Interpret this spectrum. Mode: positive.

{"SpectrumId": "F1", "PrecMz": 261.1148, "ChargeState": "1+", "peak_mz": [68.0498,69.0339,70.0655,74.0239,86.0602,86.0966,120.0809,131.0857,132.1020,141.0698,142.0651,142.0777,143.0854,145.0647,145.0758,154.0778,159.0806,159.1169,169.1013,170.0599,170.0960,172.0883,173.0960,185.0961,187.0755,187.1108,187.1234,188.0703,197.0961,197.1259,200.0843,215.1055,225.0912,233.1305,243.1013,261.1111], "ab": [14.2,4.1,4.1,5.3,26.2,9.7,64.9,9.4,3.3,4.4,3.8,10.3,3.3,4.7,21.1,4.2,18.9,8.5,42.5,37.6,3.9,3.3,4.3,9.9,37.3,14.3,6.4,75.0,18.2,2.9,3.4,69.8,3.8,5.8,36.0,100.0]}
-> Fragments with one fitting formula: 169.1013 C13H13+, 159.1169 C12H15+, 145.0758 C9H9N2+, 142.0651 C10H8N+, 141.0698 C11H9+, 131.0857 C10H11+, 120.0809 C8H10N+, 70.0655 C4H8N+, 69.0339 C4H5O+, 68.0498 C4H6N+. No formula scored well. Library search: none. RT 300 s.

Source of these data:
Sample origin: Bacteroides thetaiotaomicron
Acquired on: Q Exactive
Preparation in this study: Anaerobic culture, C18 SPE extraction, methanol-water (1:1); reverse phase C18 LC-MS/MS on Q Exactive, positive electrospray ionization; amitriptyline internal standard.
Medium: PSB
Strain: VPI-5482
Method: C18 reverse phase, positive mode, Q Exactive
Treatment: Lettuce extract
Time: 72 h
Extract: C18 SPE, methanol-water (1:1)
Title: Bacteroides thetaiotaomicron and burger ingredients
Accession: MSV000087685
